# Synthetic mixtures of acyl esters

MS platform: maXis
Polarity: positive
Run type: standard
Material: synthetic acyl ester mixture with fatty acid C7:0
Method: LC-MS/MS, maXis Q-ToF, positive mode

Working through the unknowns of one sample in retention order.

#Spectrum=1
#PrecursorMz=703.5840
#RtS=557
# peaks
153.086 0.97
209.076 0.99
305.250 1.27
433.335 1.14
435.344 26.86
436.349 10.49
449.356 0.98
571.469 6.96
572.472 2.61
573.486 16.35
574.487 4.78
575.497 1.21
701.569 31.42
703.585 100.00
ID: Best ion formula, uncertain: C42H80NaO6+. This scan alone may not settle the call. (p = 0.77).
Annotated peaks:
435.344 C25H48NaO4+
571.469 C35H64NaO4+ loss of C7H16O2
573.486 C35H66NaO4+ loss of C7H14O2
703.585 precursor

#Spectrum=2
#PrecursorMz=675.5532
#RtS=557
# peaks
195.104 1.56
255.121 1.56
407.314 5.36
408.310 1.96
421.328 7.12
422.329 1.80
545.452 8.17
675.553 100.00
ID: Best ion formula, uncertain: C40H76NaO6+. This scan alone may not settle the call. (p = 0.77).
Annotated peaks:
255.121 C11H20NaO5+
421.328 C24H46NaO4+
675.553 precursor

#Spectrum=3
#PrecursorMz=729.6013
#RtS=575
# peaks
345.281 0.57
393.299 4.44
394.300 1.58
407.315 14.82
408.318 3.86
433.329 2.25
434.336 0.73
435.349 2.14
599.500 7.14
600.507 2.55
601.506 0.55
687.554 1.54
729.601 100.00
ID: Likely formula C44H82O6 ([M+Na]+, ion C44H82NaO6+). This scan alone may not settle the call. (p = 0.81).
Annotated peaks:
433.329 C25H46NaO4+
435.349 C27H47O4+
599.500 C37H68NaO4+ loss of C7H14O2
687.554 C41H76NaO6+ loss of C3H6
729.601 precursor

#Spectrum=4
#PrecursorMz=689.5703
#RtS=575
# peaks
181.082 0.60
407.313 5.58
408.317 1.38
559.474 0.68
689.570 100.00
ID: Best ion formula, uncertain: C41H78NaO6+.
Annotated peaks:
407.313 C23H44NaO4+
689.570 precursor

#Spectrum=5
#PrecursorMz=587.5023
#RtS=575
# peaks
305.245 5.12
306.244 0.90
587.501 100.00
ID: Best ion formula, uncertain: C36H68NaO4+. (p = 0.66).
Annotated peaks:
305.245 C18H34NaO2+
587.501 precursor

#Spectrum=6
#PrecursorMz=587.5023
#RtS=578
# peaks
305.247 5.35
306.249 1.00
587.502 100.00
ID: Best ion formula, uncertain: C36H68NaO4+. (p = 0.66)

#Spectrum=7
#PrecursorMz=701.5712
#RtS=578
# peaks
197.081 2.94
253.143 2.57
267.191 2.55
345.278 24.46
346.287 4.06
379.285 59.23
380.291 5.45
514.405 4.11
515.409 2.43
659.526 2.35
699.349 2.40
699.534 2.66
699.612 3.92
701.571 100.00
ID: Best ion formula, uncertain: C44H77O6+. This scan alone may not settle the call. (p = 0.74).
Annotated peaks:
197.081 C10H13O4+
253.143 C14H21O4+
345.278 C23H37O2+
379.285 C23H39O4+
515.409 C33H55O4+ loss of C11H22O2
701.571 precursor

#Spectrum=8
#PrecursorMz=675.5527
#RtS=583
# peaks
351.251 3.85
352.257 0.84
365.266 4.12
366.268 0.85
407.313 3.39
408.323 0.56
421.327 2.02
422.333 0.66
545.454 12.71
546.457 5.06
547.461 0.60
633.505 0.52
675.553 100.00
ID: Best ion formula, uncertain: C40H76NaO6+.
Annotated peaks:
351.251 C19H36NaO4+
365.266 C20H38NaO4+
407.313 C23H44NaO4+
421.327 C24H46NaO4+
545.454 C33H62NaO4+ loss of C7H14O2
633.505 C37H70NaO6+ loss of C3H6
675.553 precursor
